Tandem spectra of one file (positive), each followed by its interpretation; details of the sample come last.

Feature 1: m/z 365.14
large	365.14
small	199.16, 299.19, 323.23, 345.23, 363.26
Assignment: Ion formula C20H22NaO5+; adduct and structure open. This ion alone may not settle the call. RT 1.4 min.

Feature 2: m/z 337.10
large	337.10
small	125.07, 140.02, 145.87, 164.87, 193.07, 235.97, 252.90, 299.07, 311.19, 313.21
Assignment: Ion formula C18H18NaO5+; adduct and structure open. This ion alone may not settle the call. RT 3.6 min.

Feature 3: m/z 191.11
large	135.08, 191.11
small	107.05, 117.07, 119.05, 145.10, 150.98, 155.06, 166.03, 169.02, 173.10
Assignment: Ion formula probably C12H15O2+. This scan alone may not settle the call. RT 5.6 min.

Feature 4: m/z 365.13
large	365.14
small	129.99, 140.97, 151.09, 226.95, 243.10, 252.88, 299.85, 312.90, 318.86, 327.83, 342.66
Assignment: Ion formula probably C20H22NaO5+. This ion alone may not settle the call. RT 7.3 min.

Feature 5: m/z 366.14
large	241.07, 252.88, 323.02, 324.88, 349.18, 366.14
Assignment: Ion formula probably C20H22NaO5+. The selected precursor is its M+1 isotope peak. RT 8.8 min.

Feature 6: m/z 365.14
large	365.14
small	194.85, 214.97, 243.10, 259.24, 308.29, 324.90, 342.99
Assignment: Ion formula probably C20H22NaO5+. This scan alone may not settle the call. RT 9.0 min.

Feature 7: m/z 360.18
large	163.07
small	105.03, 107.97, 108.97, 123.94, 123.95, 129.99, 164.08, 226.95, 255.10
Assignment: [M+NH4]+ of C20H22O5; probably Di(propylene glycol) dibenzoate, CC(COCC(C)OC(=O)c1ccccc1)OC(=O)c1ccccc1 or a near isomer. Likely class: Benzene and substituted derivatives. RT 9.0 min.
Ranked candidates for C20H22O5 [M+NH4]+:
  Di(propylene glycol) dibenzoate, CC(COCC(C)OC(=O)c1ccccc1)OC(=O)c1ccccc1: 0.33
  2-(2-benzoyloxypropoxy)propyl benzoate, CC(COC(=O)c1ccccc1)OCC(C)OC(=O)c1ccccc1: 0.14
  2-(1-benzoyloxypropan-2-yloxy)propyl benzoate, CC(COC(=O)c1ccccc1)OC(C)COC(=O)c1ccccc1: 0.06
  3-(3-benzoyloxypropoxy)propyl benzoate, O=C(OCCCOCCCOC(=O)c1ccccc1)c1ccccc1: 0.04
  none of these: 0.43

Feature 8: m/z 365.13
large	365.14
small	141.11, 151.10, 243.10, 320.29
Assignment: Ion formula probably C20H22NaO5+. This scan alone may not settle the call. RT 9.5 min.

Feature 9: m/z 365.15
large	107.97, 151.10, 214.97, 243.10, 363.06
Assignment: Ion formula probably C19H22N2NaO4+. This ion alone may not settle the call. RT 9.6 min.

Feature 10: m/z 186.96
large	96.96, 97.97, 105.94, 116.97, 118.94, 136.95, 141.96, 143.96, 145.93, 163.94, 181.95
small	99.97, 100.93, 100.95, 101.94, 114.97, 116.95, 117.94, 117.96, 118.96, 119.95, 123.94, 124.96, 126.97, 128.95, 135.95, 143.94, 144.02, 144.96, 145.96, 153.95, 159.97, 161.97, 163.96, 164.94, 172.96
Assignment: Reads as inorganic or metal-containing ion. RT 10.0 min.

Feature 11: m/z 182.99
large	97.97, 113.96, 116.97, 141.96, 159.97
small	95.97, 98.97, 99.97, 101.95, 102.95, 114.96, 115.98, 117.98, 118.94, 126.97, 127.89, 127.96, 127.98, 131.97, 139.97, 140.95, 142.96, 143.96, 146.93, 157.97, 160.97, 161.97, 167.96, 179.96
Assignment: Reads as inorganic or metal-containing ion. RT 10.0 min.

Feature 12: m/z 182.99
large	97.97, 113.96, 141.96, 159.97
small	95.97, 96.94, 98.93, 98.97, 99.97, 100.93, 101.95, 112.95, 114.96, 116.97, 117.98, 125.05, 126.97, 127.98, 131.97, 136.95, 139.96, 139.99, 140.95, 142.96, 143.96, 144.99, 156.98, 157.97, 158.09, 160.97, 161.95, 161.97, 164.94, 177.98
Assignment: Reads as inorganic or metal-containing ion. RT 10.0 min.

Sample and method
Sample origin: Homo sapiens
Instrument: maXis
Preparation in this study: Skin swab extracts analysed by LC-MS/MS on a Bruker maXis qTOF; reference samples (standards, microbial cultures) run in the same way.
Run details: material: skin swab
Data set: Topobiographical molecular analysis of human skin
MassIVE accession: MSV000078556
